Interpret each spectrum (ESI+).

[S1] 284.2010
144.0807 (10, C10H10N+), 145.0880 (3), 172.0758 (4, C11H10NO+), 173.0836 (86, C11H11NO+•), 174.0884 (10), 184.0760 (12, C12H10NO+), 185.0791 (2), 186.0914 (14, C12H12NO+ loss of C7H14), 187.0983 (5), 198.0912 (9, C13H12NO+ loss of C6H14), 199.0984 (4), 200.1071 (5, C13H14NO+ loss of C6H12), 212.1073 (3), 284.2012 (100, C19H26NO+ (precursor))
-> Tentatively 3-methyl-2-[(E)-non-2-enyl]-1H-quinolin-4-one, CCCCCCC=CCc1[nH]c2ccccc2c(=O)c1C (C19H25NO, [M+H]+). Likely class: Quinolines and derivatives. Estimated probability 0.62. tR 11.3 min.
Possible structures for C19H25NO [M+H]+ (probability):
3-methyl-2-[(E)-non-2-enyl]-1H-quinolin-4-one, CCCCCCC=CCc1[nH]c2ccccc2c(=O)c1C, p=0.62
2-methyl-3-[(Z)-non-2-enyl]-1H-quinolin-4-one, CCCCCCC=CCc1c(C)[nH]c2ccccc2c1=O, p=0.06
something else, p=0.32

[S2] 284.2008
130.0654 (2), 144.0811 (9, C10H10N+), 145.0871 (2), 172.0761 (5, C11H10NO+), 173.0838 (76, C11H11NO+•), 174.0884 (10), 184.0763 (14, C12H10NO+), 185.0809 (3), 186.0918 (13, C12H12NO+ loss of C7H14), 187.0991 (4), 198.0925 (8), 199.0986 (4), 200.1074 (4, C13H14NO+ loss of C6H12), 212.1076 (3, C14H14NO+ loss of C5H12), 284.2017 (100, C19H26NO+ (precursor))
-> Tentatively 3-methyl-2-[(E)-non-2-enyl]-1H-quinolin-4-one, CCCCCCC=CCc1[nH]c2ccccc2c(=O)c1C (C19H25NO, [M+H]+). Likely class: Quinolines and derivatives. Estimated probability 0.62. tR 11.3 min.
Possible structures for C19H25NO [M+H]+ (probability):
3-methyl-2-[(E)-non-2-enyl]-1H-quinolin-4-one, CCCCCCC=CCc1[nH]c2ccccc2c(=O)c1C, p=0.62
2-methyl-3-[(Z)-non-2-enyl]-1H-quinolin-4-one, CCCCCCC=CCc1c(C)[nH]c2ccccc2c1=O, p=0.06
something else, p=0.32

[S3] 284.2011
130.0648 (2), 144.0807 (8, C10H10N+), 145.0866 (2), 172.0758 (3, C11H10NO+), 173.0835 (75, C11H11NO+•), 174.0886 (10), 184.0756 (12, C12H10NO+), 185.0802 (2), 186.0914 (13, C12H12NO+ loss of C7H14), 187.0993 (4), 198.0919 (8, C13H12NO+ loss of C6H14), 199.0974 (3), 200.1077 (4, C13H14NO+ loss of C6H12), 212.1081 (3), 284.2016 (100, C19H26NO+ (precursor))
-> Tentatively 3-methyl-2-[(E)-non-2-enyl]-1H-quinolin-4-one, CCCCCCC=CCc1[nH]c2ccccc2c(=O)c1C (C19H25NO, [M+H]+). Likely class: Quinolines and derivatives. Estimated probability 0.62. tR 11.4 min.
Possible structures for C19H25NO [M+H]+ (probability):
3-methyl-2-[(E)-non-2-enyl]-1H-quinolin-4-one, CCCCCCC=CCc1[nH]c2ccccc2c(=O)c1C, p=0.62
2-methyl-3-[(Z)-non-2-enyl]-1H-quinolin-4-one, CCCCCCC=CCc1c(C)[nH]c2ccccc2c1=O, p=0.06
something else, p=0.32

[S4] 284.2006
130.0651 (2), 144.0809 (9, C10H10N+), 145.0874 (3), 172.0756 (5, C11H10NO+), 173.0836 (81, C11H11NO+•), 174.0880 (10), 184.0761 (11, C12H10NO+), 185.0805 (3), 186.0916 (14, C12H12NO+ loss of C7H14), 187.0986 (4), 198.0920 (9, C13H12NO+ loss of C6H14), 199.0983 (3), 200.1065 (4, C13H14NO+ loss of C6H12), 212.1079 (4), 284.2012 (100, C19H26NO+ (precursor))
-> Tentatively 3-methyl-2-[(E)-non-2-enyl]-1H-quinolin-4-one, CCCCCCC=CCc1[nH]c2ccccc2c(=O)c1C (C19H25NO, [M+H]+). Likely class: Quinolines and derivatives. Estimated probability 0.62. tR 11.4 min.
Possible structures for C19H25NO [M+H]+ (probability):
3-methyl-2-[(E)-non-2-enyl]-1H-quinolin-4-one, CCCCCCC=CCc1[nH]c2ccccc2c(=O)c1C, p=0.62
2-methyl-3-[(Z)-non-2-enyl]-1H-quinolin-4-one, CCCCCCC=CCc1c(C)[nH]c2ccccc2c1=O, p=0.06
something else, p=0.32

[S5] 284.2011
130.0658 (2), 144.0806 (8, C10H10N+), 145.0866 (2), 172.0760 (3, C11H10NO+), 173.0835 (80, C11H11NO+•), 174.0878 (13), 184.0756 (12, C12H10NO+), 186.0918 (13, C12H12NO+ loss of C7H14), 187.0994 (4), 198.0912 (10, C13H12NO+ loss of C6H14), 199.0987 (3), 200.1072 (3, C13H14NO+ loss of C6H12), 212.1077 (3), 213.1149 (2), 284.2011 (100, C19H26NO+ (precursor))
-> Tentatively 3-methyl-2-[(E)-non-2-enyl]-1H-quinolin-4-one, CCCCCCC=CCc1[nH]c2ccccc2c(=O)c1C (C19H25NO, [M+H]+). Likely class: Quinolines and derivatives. Estimated probability 0.62. tR 11.5 min.
Possible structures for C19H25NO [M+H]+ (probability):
3-methyl-2-[(E)-non-2-enyl]-1H-quinolin-4-one, CCCCCCC=CCc1[nH]c2ccccc2c(=O)c1C, p=0.62
2-methyl-3-[(Z)-non-2-enyl]-1H-quinolin-4-one, CCCCCCC=CCc1c(C)[nH]c2ccccc2c1=O, p=0.06
something else, p=0.32

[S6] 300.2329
159.0684 (14, C10H9NO+•), 160.0745 (3), 172.0766 (6), 300.2327 (100, C20H30NO+ (precursor))
-> [M+H]+ of C20H29NO; a weak lead is 2-Undecyl-4(1H)-quinolinone, CCCCCCCCCCCc1cc(=O)c2ccccc2[nH]1 or something close to it. Likely class: Quinolines and derivatives. A better scan would help confirm this. Estimated probability 0.50. tR 11.5 min.
Possible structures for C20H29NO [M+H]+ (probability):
2-Undecyl-4(1H)-quinolinone, CCCCCCCCCCCc1cc(=O)c2ccccc2[nH]1, p=0.50
something else, p=0.50

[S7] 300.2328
159.0679 (11, C10H9NO+•), 160.0732 (4), 172.0756 (6, C11H10NO+), 173.0824 (3), 300.2319 (100, C20H30NO+ (precursor))
-> [M+H]+ of C20H29NO; a weak lead is 2-Undecyl-4(1H)-quinolinone, CCCCCCCCCCCc1cc(=O)c2ccccc2[nH]1 or something close to it. Likely class: Quinolines and derivatives. Estimated probability 0.53. tR 11.5 min.
Possible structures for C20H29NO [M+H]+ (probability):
2-Undecyl-4(1H)-quinolinone, CCCCCCCCCCCc1cc(=O)c2ccccc2[nH]1, p=0.53
something else, p=0.47

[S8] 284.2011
130.0651 (2), 144.0802 (10, C10H10N+), 145.0863 (3), 172.0763 (4, C11H10NO+), 173.0832 (80, C11H11NO+•), 174.0881 (12), 184.0753 (10, C12H10NO+), 186.0907 (11, C12H12NO+ loss of C7H14), 187.0990 (4), 198.0914 (9, C13H12NO+ loss of C6H14), 199.0982 (3), 200.1083 (3), 212.1068 (3), 284.2006 (100, C19H26NO+ (precursor))
-> Tentatively 3-methyl-2-[(E)-non-2-enyl]-1H-quinolin-4-one, CCCCCCC=CCc1[nH]c2ccccc2c(=O)c1C (C19H25NO, [M+H]+). Likely class: Quinolines and derivatives. Estimated probability 0.62. tR 11.7 min.
Possible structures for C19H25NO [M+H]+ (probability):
3-methyl-2-[(E)-non-2-enyl]-1H-quinolin-4-one, CCCCCCC=CCc1[nH]c2ccccc2c(=O)c1C, p=0.62
2-methyl-3-[(Z)-non-2-enyl]-1H-quinolin-4-one, CCCCCCC=CCc1c(C)[nH]c2ccccc2c1=O, p=0.06
something else, p=0.32

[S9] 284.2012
130.0657 (3), 144.0803 (10, C10H10N+), 145.0872 (2), 172.0757 (4, C11H10NO+), 173.0833 (80, C11H11NO+•), 174.0874 (11), 184.0757 (14, C12H10NO+), 185.0793 (3), 186.0916 (12, C12H12NO+ loss of C7H14), 187.0976 (5), 198.0910 (8, C13H12NO+ loss of C6H14), 199.0984 (3), 200.1071 (4, C13H14NO+ loss of C6H12), 212.1065 (3), 284.2006 (100, C19H26NO+ (precursor))
-> Tentatively 3-methyl-2-[(E)-non-2-enyl]-1H-quinolin-4-one, CCCCCCC=CCc1[nH]c2ccccc2c(=O)c1C (C19H25NO, [M+H]+). Likely class: Quinolines and derivatives. Estimated probability 0.62. tR 11.7 min.
Possible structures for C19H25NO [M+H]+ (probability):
3-methyl-2-[(E)-non-2-enyl]-1H-quinolin-4-one, CCCCCCC=CCc1[nH]c2ccccc2c(=O)c1C, p=0.62
2-methyl-3-[(Z)-non-2-enyl]-1H-quinolin-4-one, CCCCCCC=CCc1c(C)[nH]c2ccccc2c1=O, p=0.06
something else, p=0.32

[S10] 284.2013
130.0653 (2), 144.0806 (11, C10H10N+), 145.0867 (2), 172.0759 (4, C11H10NO+), 173.0834 (85, C11H11NO+•), 174.0880 (12), 184.0757 (13, C12H10NO+), 185.0789 (3), 186.0915 (12, C12H12NO+ loss of C7H14), 187.0979 (5), 198.0918 (9, C13H12NO+ loss of C6H14), 199.0971 (3), 200.1084 (4), 212.1081 (3), 284.2010 (100, C19H26NO+ (precursor))
-> Tentatively 3-methyl-2-[(E)-non-2-enyl]-1H-quinolin-4-one, CCCCCCC=CCc1[nH]c2ccccc2c(=O)c1C (C19H25NO, [M+H]+). Likely class: Quinolines and derivatives. Estimated probability 0.62. tR 11.7 min.
Possible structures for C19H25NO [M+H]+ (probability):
3-methyl-2-[(E)-non-2-enyl]-1H-quinolin-4-one, CCCCCCC=CCc1[nH]c2ccccc2c(=O)c1C, p=0.62
2-methyl-3-[(Z)-non-2-enyl]-1H-quinolin-4-one, CCCCCCC=CCc1c(C)[nH]c2ccccc2c1=O, p=0.06
something else, p=0.32

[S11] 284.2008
130.0656 (3), 144.0812 (8, C10H10N+), 172.0756 (4, C11H10NO+), 173.0835 (73, C11H11NO+•), 174.0876 (12), 184.0755 (14, C12H10NO+), 186.0922 (13), 187.0973 (5), 198.0924 (9), 199.0968 (3), 200.1077 (4, C13H14NO+ loss of C6H12), 212.1080 (3), 284.2014 (100, C19H26NO+ (precursor))
-> Tentatively 3-methyl-2-[(E)-non-2-enyl]-1H-quinolin-4-one, CCCCCCC=CCc1[nH]c2ccccc2c(=O)c1C (C19H25NO, [M+H]+). Likely class: Quinolines and derivatives. Estimated probability 0.62. tR 11.9 min.
Possible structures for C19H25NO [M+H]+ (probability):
3-methyl-2-[(E)-non-2-enyl]-1H-quinolin-4-one, CCCCCCC=CCc1[nH]c2ccccc2c(=O)c1C, p=0.62
2-methyl-3-[(Z)-non-2-enyl]-1H-quinolin-4-one, CCCCCCC=CCc1c(C)[nH]c2ccccc2c1=O, p=0.06
something else, p=0.32

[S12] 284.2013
144.0806 (10, C10H10N+), 172.0752 (5, C11H10NO+), 173.0835 (81, C11H11NO+•), 174.0878 (11), 184.0755 (12, C12H10NO+), 186.0917 (12, C12H12NO+ loss of C7H14), 187.0984 (5), 198.0909 (10, C13H12NO+ loss of C6H14), 199.0976 (4), 200.1065 (4, C13H14NO+ loss of C6H12), 212.1079 (4), 284.2011 (100, C19H26NO+ (precursor))
-> Tentatively 3-methyl-2-[(E)-non-2-enyl]-1H-quinolin-4-one, CCCCCCC=CCc1[nH]c2ccccc2c(=O)c1C (C19H25NO, [M+H]+). Likely class: Quinolines and derivatives. Estimated probability 0.62. tR 11.9 min.
Possible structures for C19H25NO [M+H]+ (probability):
3-methyl-2-[(E)-non-2-enyl]-1H-quinolin-4-one, CCCCCCC=CCc1[nH]c2ccccc2c(=O)c1C, p=0.62
2-methyl-3-[(Z)-non-2-enyl]-1H-quinolin-4-one, CCCCCCC=CCc1c(C)[nH]c2ccccc2c1=O, p=0.06
something else, p=0.32

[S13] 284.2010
144.0807 (9, C10H10N+), 172.0753 (4, C11H10NO+), 173.0836 (81, C11H11NO+•), 174.0878 (9), 184.0756 (13, C12H10NO+), 186.0915 (14, C12H12NO+ loss of C7H14), 187.0976 (5), 198.0920 (10, C13H12NO+ loss of C6H14), 199.0966 (5), 200.1067 (4, C13H14NO+ loss of C6H12), 284.2012 (100, C19H26NO+ (precursor))
-> Tentatively 3-methyl-2-[(E)-non-2-enyl]-1H-quinolin-4-one, CCCCCCC=CCc1[nH]c2ccccc2c(=O)c1C (C19H25NO, [M+H]+). Likely class: Quinolines and derivatives. Estimated probability 0.62. tR 12.1 min.
Possible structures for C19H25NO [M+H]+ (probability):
3-methyl-2-[(E)-non-2-enyl]-1H-quinolin-4-one, CCCCCCC=CCc1[nH]c2ccccc2c(=O)c1C, p=0.62
2-methyl-3-[(Z)-non-2-enyl]-1H-quinolin-4-one, CCCCCCC=CCc1c(C)[nH]c2ccccc2c1=O, p=0.06
something else, p=0.32

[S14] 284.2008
144.0809 (10, C10H10N+), 172.0748 (5, C11H10NO+), 173.0836 (84, C11H11NO+•), 174.0879 (12), 184.0752 (13, C12H10NO+), 186.0899 (10), 187.0974 (6), 198.0918 (8, C13H12NO+ loss of C6H14), 199.0975 (5), 200.1068 (5, C13H14NO+ loss of C6H12), 284.2013 (100, C19H26NO+ (precursor))
-> Tentatively 3-methyl-2-[(E)-non-2-enyl]-1H-quinolin-4-one, CCCCCCC=CCc1[nH]c2ccccc2c(=O)c1C (C19H25NO, [M+H]+). Likely class: Quinolines and derivatives. Estimated probability 0.62. tR 12.2 min.
Possible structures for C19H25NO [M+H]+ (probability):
3-methyl-2-[(E)-non-2-enyl]-1H-quinolin-4-one, CCCCCCC=CCc1[nH]c2ccccc2c(=O)c1C, p=0.62
2-methyl-3-[(Z)-non-2-enyl]-1H-quinolin-4-one, CCCCCCC=CCc1c(C)[nH]c2ccccc2c1=O, p=0.06
something else, p=0.32

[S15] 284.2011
144.0812 (6, C10H10N+), 172.0753 (5, C11H10NO+), 173.0835 (72, C11H11NO+•), 174.0883 (10), 184.0753 (10, C12H10NO+), 186.0916 (10, C12H12NO+ loss of C7H14), 187.0973 (4), 198.0913 (9, C13H12NO+ loss of C6H14), 200.1063 (5, C13H14NO+ loss of C6H12), 284.2010 (100, C19H26NO+ (precursor))
-> Tentatively 3-methyl-2-[(E)-non-2-enyl]-1H-quinolin-4-one, CCCCCCC=CCc1[nH]c2ccccc2c(=O)c1C (C19H25NO, [M+H]+). Likely class: Quinolines and derivatives. Estimated probability 0.62. tR 12.2 min.
Possible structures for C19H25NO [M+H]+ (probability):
3-methyl-2-[(E)-non-2-enyl]-1H-quinolin-4-one, CCCCCCC=CCc1[nH]c2ccccc2c(=O)c1C, p=0.62
2-methyl-3-[(Z)-non-2-enyl]-1H-quinolin-4-one, CCCCCCC=CCc1c(C)[nH]c2ccccc2c1=O, p=0.06
something else, p=0.32

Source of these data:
Organism: Burkholderia
MS platform: impact
Strain: Burkholderia ambifaria H14274
Extract: ethyl acetate
Medium: LB
Time: 24 h
Project: Burkholderia trimethoprim LB
